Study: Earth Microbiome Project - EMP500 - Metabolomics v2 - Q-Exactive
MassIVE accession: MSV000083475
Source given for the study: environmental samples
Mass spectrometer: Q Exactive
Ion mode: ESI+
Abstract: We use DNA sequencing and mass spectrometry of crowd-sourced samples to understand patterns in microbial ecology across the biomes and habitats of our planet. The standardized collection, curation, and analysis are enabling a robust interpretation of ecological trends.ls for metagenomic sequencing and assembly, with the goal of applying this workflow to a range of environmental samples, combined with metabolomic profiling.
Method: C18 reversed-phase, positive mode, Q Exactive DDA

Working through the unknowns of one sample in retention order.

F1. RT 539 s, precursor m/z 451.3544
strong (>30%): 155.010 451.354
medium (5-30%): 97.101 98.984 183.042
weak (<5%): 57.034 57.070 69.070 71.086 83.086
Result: Likely formula C29H48O2 ([M+Na]+, ion C29H48NaO2+). Likely class: Steroids and steroid derivatives. This ion alone may not settle the call. (p = 0.81).
Fragment ions: m/z 57.034 C3H5O+; m/z 57.070 C4H9+; m/z 69.070 C5H9+; m/z 71.086 C5H11+; m/z 83.086 C6H11+; m/z 97.101 C7H13+; m/z 183.042 C10H8NaO2+; m/z 451.354 C29H48NaO2+ precursor

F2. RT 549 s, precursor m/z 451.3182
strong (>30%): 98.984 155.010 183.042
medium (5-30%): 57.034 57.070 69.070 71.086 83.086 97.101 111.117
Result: Probably LPA O-20:1, C23H47O6P, as [M+H]+. (p = 0.73).
Fragment ions: m/z 57.034 C3H5O+; m/z 57.070 C4H9+; m/z 69.070 C5H9+; m/z 71.086 C5H11+; m/z 83.086 C6H11+; m/z 97.101 C7H13+; m/z 98.984 H4O4P+; m/z 111.117 C8H15+; m/z 155.010 C3H8O5P+; m/z 183.042 C5H12O5P+

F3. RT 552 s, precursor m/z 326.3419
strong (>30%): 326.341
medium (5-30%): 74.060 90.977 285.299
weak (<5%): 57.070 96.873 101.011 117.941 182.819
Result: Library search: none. No formula scored well. Fragments with one fitting formula: 74.060 C3H8NO+, 57.070 C4H9+.

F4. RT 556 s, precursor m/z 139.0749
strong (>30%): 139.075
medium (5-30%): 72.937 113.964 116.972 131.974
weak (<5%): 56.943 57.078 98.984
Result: Likely inorganic or metal-containing ion. (p = 0.80)

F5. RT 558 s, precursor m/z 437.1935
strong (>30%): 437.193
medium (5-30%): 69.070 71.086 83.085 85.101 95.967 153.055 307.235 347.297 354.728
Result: Best ion formula, uncertain: C24H30NaO6+. (p = 0.50).
Structure candidates for C24H30O6 [M+Na]+, most likely first: 0.15 4-[10-(4-carboxyphenoxy)decoxy]benzoic acid, O=C(O)c1ccc(OCCCCCCCCCCOc2ccc(C(=O)O)cc2)cc1; 0.85 not listed
Fragment ions: m/z 69.070 C5H9+; m/z 71.086 C5H11+; m/z 83.085 C6H11+; m/z 85.101 C6H13+; m/z 153.055 C8H9O3+; m/z 437.193 C24H30NaO6+ precursor

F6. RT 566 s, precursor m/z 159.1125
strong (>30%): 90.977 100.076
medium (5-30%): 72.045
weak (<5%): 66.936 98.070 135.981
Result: Best ion formula, uncertain: C7H15N2O2+. This ion alone may not settle the call. Some main peaks are unassigned, so the spectrum may be mixed.

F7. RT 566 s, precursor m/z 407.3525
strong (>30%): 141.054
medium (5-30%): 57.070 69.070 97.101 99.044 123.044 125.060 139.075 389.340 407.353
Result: Likely formula C26H46O3 ([M+H]+, ion C26H47O3+). (p = 0.80).
Structure candidates for C26H46O3 [M+H]+, most likely first: 0.11 2-heptadecyl-4-hydroxy-2,3,4,6,7,8-hexahydrochromen-5-one, CCCCCCCCCCCCCCCCCC1CC(O)C2=C(CCCC2=O)O1; 0.07 CC(C)CCCC(C)CCCC(C)CCCC1(C)CCC2=C(CCC(O)C2=O)O1 (in silico); 0.03 3-henicos-1-enyloxane-2,6-dione, CCCCCCCCCCCCCCCCCCCC=CC1CCC(=O)OC1=O; 0.79 not listed
Fragment ions: m/z 57.070 C4H9+; m/z 69.070 C5H9+; m/z 97.101 C7H13+; m/z 99.044 C5H7O2+; m/z 123.044 C7H7O2+; m/z 125.060 C7H9O2+; m/z 139.075 C8H11O2+; m/z 141.054 C7H9O3+; m/z 407.353 C26H47O3+ precursor

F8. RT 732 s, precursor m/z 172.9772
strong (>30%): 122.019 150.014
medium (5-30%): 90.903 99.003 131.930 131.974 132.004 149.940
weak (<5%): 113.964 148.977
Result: Likely inorganic or metal-containing ion. (p = 0.80)
